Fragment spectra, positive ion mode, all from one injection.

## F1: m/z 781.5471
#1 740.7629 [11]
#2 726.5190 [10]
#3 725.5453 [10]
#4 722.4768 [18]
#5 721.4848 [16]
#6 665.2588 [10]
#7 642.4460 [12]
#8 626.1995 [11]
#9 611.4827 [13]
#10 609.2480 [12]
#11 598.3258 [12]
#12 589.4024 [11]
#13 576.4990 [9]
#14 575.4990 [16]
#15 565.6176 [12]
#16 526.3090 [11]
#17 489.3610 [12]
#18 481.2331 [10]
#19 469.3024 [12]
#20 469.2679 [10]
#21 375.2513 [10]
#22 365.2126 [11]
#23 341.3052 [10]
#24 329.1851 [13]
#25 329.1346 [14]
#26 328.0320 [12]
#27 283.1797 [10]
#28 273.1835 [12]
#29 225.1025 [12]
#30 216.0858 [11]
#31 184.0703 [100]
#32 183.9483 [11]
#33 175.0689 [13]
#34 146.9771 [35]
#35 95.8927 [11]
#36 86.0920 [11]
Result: Best ion formula, uncertain: C43H78N2O8P+. RT = 7.3 min

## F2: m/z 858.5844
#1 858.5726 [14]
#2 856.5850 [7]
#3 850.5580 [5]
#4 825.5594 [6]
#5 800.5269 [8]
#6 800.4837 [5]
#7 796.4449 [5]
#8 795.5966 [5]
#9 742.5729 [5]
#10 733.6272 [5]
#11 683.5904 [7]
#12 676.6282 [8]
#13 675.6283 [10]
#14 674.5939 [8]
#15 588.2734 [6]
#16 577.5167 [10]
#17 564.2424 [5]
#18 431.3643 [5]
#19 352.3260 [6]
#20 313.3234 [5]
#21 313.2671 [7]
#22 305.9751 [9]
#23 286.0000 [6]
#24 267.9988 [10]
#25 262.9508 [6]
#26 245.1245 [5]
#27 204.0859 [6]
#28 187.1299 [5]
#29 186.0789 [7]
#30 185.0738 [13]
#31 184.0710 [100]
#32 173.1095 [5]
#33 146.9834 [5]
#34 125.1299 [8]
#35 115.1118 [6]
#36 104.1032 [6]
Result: Best ion formula, uncertain: C46H85NO11P+. RT = 9.3 min.
Assigned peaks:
  m/z 115.1118 C7H15O+
  m/z 146.9834 C4H4O4P+
  m/z 204.0859 C8H14NO5+
  m/z 267.9988 C10H7NO6P+
  m/z 577.5167 C37H69O4+
  m/z 675.6283 C44H83O4+ (loss of C2H2NO7P)
  m/z 742.5729 C42H81NO7P+ (loss of C4H4O4)
  m/z 858.5726 precursor

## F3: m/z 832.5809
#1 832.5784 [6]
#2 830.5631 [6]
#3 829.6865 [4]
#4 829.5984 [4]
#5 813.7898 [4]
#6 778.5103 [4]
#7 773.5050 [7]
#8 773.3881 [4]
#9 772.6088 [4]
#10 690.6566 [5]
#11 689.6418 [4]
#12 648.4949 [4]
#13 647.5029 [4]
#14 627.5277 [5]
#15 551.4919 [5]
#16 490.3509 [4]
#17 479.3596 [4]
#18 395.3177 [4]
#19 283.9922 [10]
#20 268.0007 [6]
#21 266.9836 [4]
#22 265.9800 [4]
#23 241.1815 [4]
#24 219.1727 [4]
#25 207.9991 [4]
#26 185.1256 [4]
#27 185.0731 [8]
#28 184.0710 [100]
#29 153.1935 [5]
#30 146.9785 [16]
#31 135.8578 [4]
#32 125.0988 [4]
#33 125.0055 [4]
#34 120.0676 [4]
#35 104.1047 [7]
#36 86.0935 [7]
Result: Best ion formula, uncertain: C48H83NO8P+. RT = 9.7 min.
Assigned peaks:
  m/z 268.0007 C10H7NO6P+
  m/z 283.9922 C10H7NO7P+
  m/z 490.3509 C29H48NO5+
  m/z 773.5050 C45H74O8P+ (loss of C3H9N)
  m/z 832.5784 precursor

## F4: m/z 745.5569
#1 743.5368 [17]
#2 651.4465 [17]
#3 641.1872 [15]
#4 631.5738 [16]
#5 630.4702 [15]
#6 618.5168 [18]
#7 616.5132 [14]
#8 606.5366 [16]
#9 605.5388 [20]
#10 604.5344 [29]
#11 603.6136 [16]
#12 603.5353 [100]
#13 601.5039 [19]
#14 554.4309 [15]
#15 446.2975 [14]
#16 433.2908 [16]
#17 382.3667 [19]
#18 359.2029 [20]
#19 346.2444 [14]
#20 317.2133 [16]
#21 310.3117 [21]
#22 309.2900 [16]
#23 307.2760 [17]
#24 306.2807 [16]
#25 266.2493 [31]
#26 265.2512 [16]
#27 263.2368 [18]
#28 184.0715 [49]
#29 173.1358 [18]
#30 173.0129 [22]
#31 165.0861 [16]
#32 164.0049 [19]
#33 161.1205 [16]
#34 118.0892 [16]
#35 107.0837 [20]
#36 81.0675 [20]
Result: Mass differences fit C5H7NO3 to 616.5132, C2H8NO4P to 604.5344. No formula scored well. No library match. RT = 11.0 min

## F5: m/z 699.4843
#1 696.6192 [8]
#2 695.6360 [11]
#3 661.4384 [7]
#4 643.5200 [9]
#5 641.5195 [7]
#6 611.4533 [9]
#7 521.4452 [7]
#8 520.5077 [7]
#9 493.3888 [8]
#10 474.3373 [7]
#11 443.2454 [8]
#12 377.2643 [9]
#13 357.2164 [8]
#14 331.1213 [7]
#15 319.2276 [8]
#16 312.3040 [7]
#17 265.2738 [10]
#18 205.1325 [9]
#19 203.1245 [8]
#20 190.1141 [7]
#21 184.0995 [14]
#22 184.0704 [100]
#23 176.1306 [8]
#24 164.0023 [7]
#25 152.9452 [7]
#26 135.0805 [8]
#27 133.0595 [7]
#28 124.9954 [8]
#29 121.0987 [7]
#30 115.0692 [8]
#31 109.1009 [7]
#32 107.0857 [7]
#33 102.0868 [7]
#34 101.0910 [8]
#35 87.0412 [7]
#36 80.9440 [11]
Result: Low-mass fragments fit 109.1009 C8H13+, 107.0857 C8H11+. No formula scored well. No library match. RT = 11.1 min

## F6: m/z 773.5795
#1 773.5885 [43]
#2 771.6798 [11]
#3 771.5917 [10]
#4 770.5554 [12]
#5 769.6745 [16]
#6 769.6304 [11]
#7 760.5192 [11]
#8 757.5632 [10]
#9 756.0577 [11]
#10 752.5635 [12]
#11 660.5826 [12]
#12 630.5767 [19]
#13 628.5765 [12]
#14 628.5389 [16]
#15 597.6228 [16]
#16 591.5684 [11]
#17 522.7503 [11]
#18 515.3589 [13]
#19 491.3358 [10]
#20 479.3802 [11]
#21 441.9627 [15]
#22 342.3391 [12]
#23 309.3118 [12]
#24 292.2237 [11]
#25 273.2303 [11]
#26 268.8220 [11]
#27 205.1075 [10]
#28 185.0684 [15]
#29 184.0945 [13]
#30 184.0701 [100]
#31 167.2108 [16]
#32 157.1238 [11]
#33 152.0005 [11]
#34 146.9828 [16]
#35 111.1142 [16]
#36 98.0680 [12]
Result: Best ion formula, uncertain: C42H82N2O8P+. RT = 11.9 min

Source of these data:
Organism listed for the study: Homo sapiens
Mass spectrometer: maXis
Preparation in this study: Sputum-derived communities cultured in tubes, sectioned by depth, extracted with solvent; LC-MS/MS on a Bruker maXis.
Treatment: tobramycin
Material: sputum culture section
Project: 3D WinCF Tubes
